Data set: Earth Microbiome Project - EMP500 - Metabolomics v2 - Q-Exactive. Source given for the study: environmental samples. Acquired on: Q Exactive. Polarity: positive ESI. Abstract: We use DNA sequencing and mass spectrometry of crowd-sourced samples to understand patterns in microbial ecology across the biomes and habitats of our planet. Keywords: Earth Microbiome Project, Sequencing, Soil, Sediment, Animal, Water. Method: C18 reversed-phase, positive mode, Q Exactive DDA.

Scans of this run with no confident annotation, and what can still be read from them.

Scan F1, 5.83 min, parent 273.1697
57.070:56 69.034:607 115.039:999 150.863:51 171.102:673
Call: [M+H]+ of C14H24O5; best candidate, uncertain: dibutyl oxolane-2,5-dicarboxylate, CCCCOC(=O)C1CCC(C(=O)OCCCC)O1.
Possible structures for C14H24O5 [M+H]+ (probability): dibutyl oxolane-2,5-dicarboxylate, CCCCOC(=O)C1CCC(C(=O)OCCCC)O1 (0.55); bis(2-methylpropyl) oxolane-2,5-dicarboxylate, CC(C)COC(=O)C1CCC(C(=O)OCC(C)C)O1 (0.06); none of these (0.39)
Fragment ions: 171.102: C9H15O3+; 115.039: C5H7O3+; 69.034: C4H5O+; 57.070: C4H9+

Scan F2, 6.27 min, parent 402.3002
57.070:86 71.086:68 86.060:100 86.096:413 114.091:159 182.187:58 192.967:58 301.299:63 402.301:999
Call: Likely formula C25H39NO3 ([M+H]+, ion C25H40NO3+).
Possible structures for C25H39NO3 [M+H]+ (probability): CCCCCCC(C)(C)c1cc(O)c2c(c1)OC(C)(C)C1CCC(NC=O)CC21 (0.10); CCCCCCC(C)(C)c1ccc2c(c1)OC(C)(C)C1CCC(NC=O)CC21O (0.04); none of these (0.86)
Fragment ions: 402.301: C25H40NO3+ (precursor); 114.091: C6H12NO+; 86.096: C5H12N+; 86.060: C4H8NO+; 71.086: C5H11+; 57.070: C4H9+

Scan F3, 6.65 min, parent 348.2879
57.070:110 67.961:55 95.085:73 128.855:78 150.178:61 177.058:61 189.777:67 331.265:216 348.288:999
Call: Best ion formula, uncertain: C22H38NO2+. This scan alone may not settle the call.

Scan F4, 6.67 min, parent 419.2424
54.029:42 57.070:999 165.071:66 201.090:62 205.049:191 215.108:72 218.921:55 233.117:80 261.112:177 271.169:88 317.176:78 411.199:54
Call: Likely formula C24H34O6 ([M+H]+, ion C24H35O6+).
Fragment ions: 271.169: C18H23O2+; 261.112: C15H17O4+; 233.117: C14H17O3+; 215.108: C14H15O2+; 205.049: C11H9O4+; 165.071: C13H9+; 57.070: C4H9+

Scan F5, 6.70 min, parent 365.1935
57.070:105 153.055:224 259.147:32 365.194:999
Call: Best ion formula, uncertain: C18H30NaO6+.
Possible structures for C18H30O6 [M+Na]+ (probability): 7,8,15,16,23,24-hexaoxatrispiro[5.2.59.2.517.26]tetracosane, C1CCC2(CC1)OOC1(CCCCC1)OOC1(CCCCC1)OO2 (0.26); dibutyl 1,4-dioxaspiro[4.5]decane-2,3-dicarboxylate, CCCCOC(=O)C1OC2(CCCCC2)OC1C(=O)OCCCC (0.05); none of these (0.69)
Fragment ions: 365.194: C18H30NaO6+ (precursor); 153.055: C8H9O3+; 57.070: C4H9+

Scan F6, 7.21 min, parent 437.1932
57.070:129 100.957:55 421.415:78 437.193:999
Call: Best ion formula, uncertain: C24H30NaO6+.

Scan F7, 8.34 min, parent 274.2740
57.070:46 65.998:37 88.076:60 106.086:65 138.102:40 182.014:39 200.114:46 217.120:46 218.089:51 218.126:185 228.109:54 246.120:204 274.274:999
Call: Best ion formula, uncertain: C16H36NO2+.

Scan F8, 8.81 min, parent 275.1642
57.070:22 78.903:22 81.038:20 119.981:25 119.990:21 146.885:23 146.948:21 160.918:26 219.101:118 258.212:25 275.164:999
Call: Best ion formula, uncertain: C17H23O3+.

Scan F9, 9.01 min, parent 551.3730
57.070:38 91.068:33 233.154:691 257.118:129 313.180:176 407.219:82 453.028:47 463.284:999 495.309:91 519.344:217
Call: Likely formula C35H50O5 ([M+H]+, ion C35H51O5+).
Fragment ions: 495.309: C31H43O5+ loss of C4H8; 463.284: C30H39O4+ loss of C5H12O; 313.180: C20H25O3+; 257.118: C16H17O3+; 233.154: C15H21O2+

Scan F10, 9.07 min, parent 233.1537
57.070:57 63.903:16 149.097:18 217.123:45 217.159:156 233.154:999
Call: Composition C15H21O2+; not identified further.

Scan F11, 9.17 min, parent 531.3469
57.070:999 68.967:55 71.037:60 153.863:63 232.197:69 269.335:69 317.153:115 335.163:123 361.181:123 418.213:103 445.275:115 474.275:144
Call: Ranked ion formulas (unconfirmed): C35H47O4+, score 0.77. If right, neutral C35H46O4, [M+H]+. Under C35H47O4+: fragments: 445.275 C30H37O3+, 361.181 C24H25O3+, 335.163 C22H23O3+, 317.153 C22H21O2+, 57.070 C4H9+.

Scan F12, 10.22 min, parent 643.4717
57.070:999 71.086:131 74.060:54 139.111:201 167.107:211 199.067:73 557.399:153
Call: Low-mass fragments fit 139.111 C9H15O+, 74.060 C3H8NO+, 71.086 C5H11+, 57.070 C4H9+.

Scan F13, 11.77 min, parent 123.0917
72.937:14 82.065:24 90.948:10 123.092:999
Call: Composition C7H11N2+; not identified further.
